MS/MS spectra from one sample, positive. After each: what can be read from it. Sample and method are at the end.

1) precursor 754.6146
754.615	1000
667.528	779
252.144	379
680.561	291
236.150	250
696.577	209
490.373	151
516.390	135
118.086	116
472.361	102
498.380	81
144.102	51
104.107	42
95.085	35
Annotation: Low-mass fragments fit 118.086 C5H12NO2+, 104.107 C5H14NO+. Retention time: 12.0 min.

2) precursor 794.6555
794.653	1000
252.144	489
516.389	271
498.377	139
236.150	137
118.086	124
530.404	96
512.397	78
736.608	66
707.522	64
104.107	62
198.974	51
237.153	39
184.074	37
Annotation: Low-mass fragments fit 118.086 C5H12NO2+, 104.107 C5H14NO+. Retention time: 12.0 min.

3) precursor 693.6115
693.610	1000 "C42H81N2O5+ precursor"
352.285	481 "C21H38NO3+"
116.071	221 "C5H10NO2+"
115.087	118 "C5H11N2O+"
411.359	87 "C24H47N2O3+"
606.518	42
83.086	37 "C6H11+"
237.221	32 "C16H29O+"
97.101	31 "C7H13+"
379.334	30
306.279	29 "C20H36NO+"
129.102	26 "C6H13N2O+"
308.295	24 "C20H38NO+"
95.085	21 "C7H11+"
Annotation: C42H81N2O5+; most likely C42H80N2O5 as [M+H]+. No structure assigned. Class: Carboxylic acids and derivatives. A better scan would help confirm this. Confidence 0.77. Retention time: 12.1 min.
Chance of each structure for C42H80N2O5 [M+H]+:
CCCCCCCCC=CCCCCCCCC(=O)OC(CCCCCCCCCC)CCCCCCCC(=O)NC(CCCN)C(=O)O (10%)
CCCCCCCCC=CCCCCCCCC(=O)OC(CCCCCCCCCCCCCCCC)CC(=O)NC(CCCN)C(=O)O (in silico) (5%)
CCCCCCCCCCCCCCCC(CC(=O)NC(CCCN)C(=O)O)OC(=O)CCCCCCCCCC1CC1CCCCCC (3%)
not listed (82%)

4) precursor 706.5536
619.490	1000
706.554	721 "C40H77NNaO7+ precursor"
632.521	231
184.074	129
115.087	101
377.266	96
113.059	62 "C6H9O2+"
164.092	51 "C6H14NO4+"
85.028	41 "C4H5O2+"
355.283	39
91.904	34
184.088	25
144.991	25
390.296	23
Annotation: Ion formula probably C40H77NNaO7+. Retention time: 12.3 min.

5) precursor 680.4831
495.266	1000 "C30H40O4P+"
439.204	536 "C26H32O4P+"
551.329	508 "C34H48O4P+"
607.391	473 "C38H56O4P+ (C4H11N lost)"
663.454	338 "C42H64O4P+ (NH3 lost)"
383.141	284 "C22H24O4P+"
327.078	107
115.087	102
Annotation: Likely Tris(2,4-di-tert-butylphenyl)phosphate, CC(C)(C)c1ccc(OP(=O)(Oc2ccc(C(C)(C)C)cc2C(C)(C)C)Oc2ccc(C(C)(C)C)cc2C(C)(C)C)c(C(C)(C)C)c1 (C42H63O4P, [M+NH4]+). Class: Organic phosphoric acids and derivatives. Confidence 0.84. Retention time: 12.4 min.
Chance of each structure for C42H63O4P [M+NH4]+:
Tris(2,4-di-tert-butylphenyl)phosphate, CC(C)(C)c1ccc(OP(=O)(Oc2ccc(C(C)(C)C)cc2C(C)(C)C)Oc2ccc(C(C)(C)C)cc2C(C)(C)C)c(C(C)(C)C)c1 (84%)
not listed (16%)

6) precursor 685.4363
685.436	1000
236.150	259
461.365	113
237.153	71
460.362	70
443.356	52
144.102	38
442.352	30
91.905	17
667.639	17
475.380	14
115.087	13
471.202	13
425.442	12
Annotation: Composition C42H63NaO4P+; not identified further. Another ion of the same compound would help confirm this. Retention time: 12.4 min.

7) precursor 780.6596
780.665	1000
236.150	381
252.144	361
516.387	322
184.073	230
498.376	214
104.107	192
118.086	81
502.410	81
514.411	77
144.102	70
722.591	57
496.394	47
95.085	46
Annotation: Low-mass fragments fit 118.086 C5H12NO2+, 104.107 C5H14NO+. Often a marker: 104.107 (choline); isomers are possible. Retention time: 12.6 min.

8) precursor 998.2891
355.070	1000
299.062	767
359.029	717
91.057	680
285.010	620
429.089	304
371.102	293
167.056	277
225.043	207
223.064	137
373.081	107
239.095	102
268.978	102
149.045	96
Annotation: Likely siloxane background ion. Confidence 0.95. Retention time: 12.8 min.

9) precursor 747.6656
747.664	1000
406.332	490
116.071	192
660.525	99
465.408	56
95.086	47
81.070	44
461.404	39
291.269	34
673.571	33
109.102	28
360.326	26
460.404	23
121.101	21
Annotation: Low-mass fragments fit 116.071 C5H10NO2+, 109.102 C8H13+, 95.086 C7H11+, 81.070 C6H9+. Retention time: 12.9 min.

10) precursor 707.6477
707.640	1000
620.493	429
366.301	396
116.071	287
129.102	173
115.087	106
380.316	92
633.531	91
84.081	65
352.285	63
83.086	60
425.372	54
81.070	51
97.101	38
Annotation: Low-mass fragments fit 116.071 C5H10NO2+, 115.087 C5H11N2O+, 97.101 C7H13+, 84.081 C5H10N+, 83.086 C6H11+. Often a marker: 84.081 (lysine or pipecolate immonium); isomers are possible. Retention time: 12.9 min.

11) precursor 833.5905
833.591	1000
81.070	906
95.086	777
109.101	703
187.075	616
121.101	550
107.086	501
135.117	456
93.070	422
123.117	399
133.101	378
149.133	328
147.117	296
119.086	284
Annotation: Low-mass fragments fit 81.070 C6H9+. Retention time: 13.0 min.

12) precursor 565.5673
282.279	1000 "C18H36NO+"
310.311	885 "C20H40NO+"
309.327	332 "C20H41N2+"
281.295	319 "C18H37N2+"
299.306	258 "C18H39N2O+"
327.337	191 "C20H43N2O+"
565.567	152 "C36H73N2O2+ precursor"
Annotation: Likely N-[2-(hexadecanoylamino)ethyl]octadecanamide, CCCCCCCCCCCCCCCCCC(=O)NCCNC(=O)CCCCCCCCCCCCCCC or a close isomer (C36H72N2O2, [M+H]+). Class: Fatty Acyls. Confidence 0.73. Retention time: 13.3 min.
Chance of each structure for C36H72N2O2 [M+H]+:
N-[2-(hexadecanoylamino)ethyl]octadecanamide, CCCCCCCCCCCCCCCCCC(=O)NCCNC(=O)CCCCCCCCCCCCCCC (73%)
not listed (27%)

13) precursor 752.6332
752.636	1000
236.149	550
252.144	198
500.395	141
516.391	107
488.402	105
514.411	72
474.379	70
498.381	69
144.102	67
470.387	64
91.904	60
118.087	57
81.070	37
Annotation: Low-mass fragments fit 118.087 C5H12NO2+, 81.070 C6H9+. Retention time: 13.4 min.

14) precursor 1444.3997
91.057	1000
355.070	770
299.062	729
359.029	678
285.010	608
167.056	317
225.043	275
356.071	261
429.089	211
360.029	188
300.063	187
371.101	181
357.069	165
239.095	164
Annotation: Likely siloxane background ion. Confidence 0.95. Retention time: 13.5 min.

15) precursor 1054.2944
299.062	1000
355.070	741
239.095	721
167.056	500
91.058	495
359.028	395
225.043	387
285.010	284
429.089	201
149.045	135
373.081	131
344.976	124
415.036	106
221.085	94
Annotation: Likely siloxane background ion. Confidence 0.95. Retention time: 13.5 min.

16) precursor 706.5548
619.489	1000
706.560	623 "C40H77NNaO7+ precursor"
632.517	204 "C37H71NNaO5+ (C3H6O2 lost)"
184.074	109
115.087	93
377.266	89
113.060	57 "C6H9O2+"
91.904	38
355.283	36
363.252	29
85.029	28
406.351	26
673.070	26
121.080	23
Annotation: Ion formula probably C40H77NNaO7+. Retention time: 13.6 min.

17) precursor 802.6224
681.543	1000 "C37H78O8P+"
140.068	714
802.626	610 "C45H89NO8P+ precursor"
715.570	364 "C41H80O7P+ (C4H9NO lost)"
417.298	298 "C26H41O4+"
619.471	160 "C34H68O7P+"
146.982	146
740.619	115
86.096	96 "C5H12N+"
377.306	69 "C24H41O3+"
685.538	62 "C43H74O4P+"
728.621	57
743.450	54
184.074	52 "C5H15NO4P+"
Annotation: Ion formula probably C45H89NO8P+. Confidence 0.53. Retention time: 13.7 min.

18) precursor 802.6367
619.471	1000 "C34H68O7P+"
681.544	734 "C37H78O8P+"
146.982	682
140.068	644
743.457	522
86.097	444 "C5H12N+"
184.073	369 "C5H15NO4P+"
715.567	328 "C41H80O7P+ (C4H9NO lost)"
226.952	279
734.469	254
417.297	223 "C26H41O4+"
158.964	131
95.085	117 "C7H11+"
234.097	99
Annotation: A weak lead: PC 37:1, C45H88NO8P, [M+H]+. Confidence 0.50. Retention time: 13.7 min.

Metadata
MS platform: Q Exactive
Run type: blank
Data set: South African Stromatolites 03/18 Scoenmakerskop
